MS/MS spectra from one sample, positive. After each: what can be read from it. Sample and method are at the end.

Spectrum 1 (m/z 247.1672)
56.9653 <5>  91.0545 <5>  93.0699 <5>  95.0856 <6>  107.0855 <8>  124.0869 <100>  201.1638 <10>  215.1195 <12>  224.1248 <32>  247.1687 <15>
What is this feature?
The ion at 124.0869 would be the monomer if this is a proton-bound dimer. Small ions: 124.0869 C6H10N3+, 107.0855 C8H11+, 95.0856 C7H11+. Elutes at 4.5 min.

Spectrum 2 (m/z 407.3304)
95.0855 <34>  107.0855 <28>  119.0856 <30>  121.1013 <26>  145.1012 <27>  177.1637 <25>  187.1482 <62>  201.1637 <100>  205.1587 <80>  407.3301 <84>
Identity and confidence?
Small ions: 145.1012 C11H13+, 121.1013 C9H13+, 119.0856 C9H11+, 107.0855 C8H11+, 95.0855 C7H11+. Elutes at 4.8 min.

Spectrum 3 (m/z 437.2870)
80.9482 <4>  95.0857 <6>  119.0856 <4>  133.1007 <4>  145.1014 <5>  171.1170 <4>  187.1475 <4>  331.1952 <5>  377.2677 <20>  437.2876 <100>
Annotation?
Candidate ion formulas, none certain: C23H42NaO6+ 0.12. Small ions: 171.1170 C13H15+, 145.1014 C11H13+, 133.1007 C10H13+, 119.0856 C9H11+, 95.0857 C7H11+. Elutes at 4.8 min.

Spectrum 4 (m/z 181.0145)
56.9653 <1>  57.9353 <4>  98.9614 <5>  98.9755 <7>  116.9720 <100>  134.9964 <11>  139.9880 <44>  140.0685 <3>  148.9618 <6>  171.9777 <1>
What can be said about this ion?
Likely inorganic or metal-containing ion. Estimated probability 0.80. Elutes at 5.1 min.

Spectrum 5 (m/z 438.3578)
60.0448 <5> [C2H6NO+]  86.0403 <2>  98.0602 <3>  101.0598 <11> [C5H9O2+]  142.0864 <31> [C7H12NO2+]  160.0969 <100> [C7H14NO3+]  177.8044 <3>  287.3136 <2>  349.0137 <2>  438.3571 <7> [C26H48NO4+ (precursor)]
What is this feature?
Likely formula C26H47NO4 ([M+H]+, ion C26H48NO4+). Estimated probability 0.73. Elutes at 5.2 min.

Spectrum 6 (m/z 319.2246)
71.0858 <29> [C5H11+]  81.0337 <14> [C5H5O+]  81.0701 <13> [C6H9+]  93.0699 <10> [C7H9+]  95.0856 <15> [C7H11+]  99.0806 <20> [C6H11O+]  109.1009 <8> [C8H13+]  133.1012 <8> [C10H13+ (C8H19NaO3 lost)]  194.1171 <9>  319.2253 <100> [C18H32NaO3+ (precursor)]
What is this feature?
Tentative composition C18H32NaO3+. A better scan would help confirm this. Estimated probability 0.67. Elutes at 5.2 min.

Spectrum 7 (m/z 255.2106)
95.0856 <5> [C7H11+ (C12H16 lost)]  109.1012 <4> [C8H13+ (C11H14 lost)]  145.1010 <6> [C11H13+ (C8H14 lost)]  147.1165 <9> [C11H15+ (C8H12 lost)]  159.1172 <14> [C12H15+ (C7H12 lost)]  161.1327 <7> [C12H17+ (C7H10 lost)]  173.1327 <14> [C13H17+ (C6H10 lost)]  195.1380 <5>  231.9014 <4>  255.2107 <100> [C19H27+ (precursor)]
Identity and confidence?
Tentatively androst-5-en-3beta,17beta-diol, CC12CCC(O)CC1=CCC1C2CCC2(C)C(O)CCC12 or a related isomer (C19H30O2, [M+H-2H2O]+). Likely class: Steroids and steroid derivatives. Estimated probability 0.53. Elutes at 5.8 min.
Candidates for C19H30O2 [M+H-2H2O]+, with the chance of each: 0.19 androst-5-en-3beta,17beta-diol, CC12CCC(O)CC1=CCC1C2CCC2(C)C(O)CCC12; 0.13 CC12C=CCC1C1C(O)CC3CC(O)CCC3(C)C1CC2; 0.05 Cetadiol, CC12CCC3C(CC=C4CC(O)CCC43C)C1CC(O)C2; 0.63 something else

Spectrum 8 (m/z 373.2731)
107.0856 <22> [C8H11+]  109.1013 <24> [C8H13+]  137.0589 <25> [C8H9O2+]  197.7932 <22>  215.1801 <42> [C16H23+ (C8H14O3 lost)]  309.2561 <100>  319.2491 <26>  337.2527 <27> [C24H33O+ (2 H2O lost)]  355.2639 <76> [C24H35O2+ (H2O lost)]  373.2761 <36> [C24H37O3+ (precursor)]
Annotation?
Likely formula C24H36O3 ([M+H]+, ion C24H37O3+). Estimated probability 0.81. Elutes at 5.9 min.

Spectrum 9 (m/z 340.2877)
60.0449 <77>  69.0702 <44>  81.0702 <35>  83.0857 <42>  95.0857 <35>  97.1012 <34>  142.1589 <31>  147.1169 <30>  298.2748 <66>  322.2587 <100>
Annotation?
Small ions: 97.1012 C7H13+, 95.0857 C7H11+, 83.0857 C6H11+, 81.0702 C6H9+, 69.0702 C5H9+, 60.0449 C2H6NO+. Elutes at 6.0 min.

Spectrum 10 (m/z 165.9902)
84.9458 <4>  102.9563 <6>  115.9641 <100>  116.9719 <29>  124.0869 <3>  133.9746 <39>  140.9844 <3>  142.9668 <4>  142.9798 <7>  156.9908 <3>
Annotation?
Likely inorganic or metal-containing ion. Estimated probability 0.80. Elutes at 6.1 min.

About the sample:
Sample origin: Homo sapiens
MS platform: Q Exactive
Treatment: Rox diet
Time: 14 days after diet start
Clinical group: rheumatoid arthritis
Material: feces
Study: Pilot Data - Human Rheumatoid arthritis
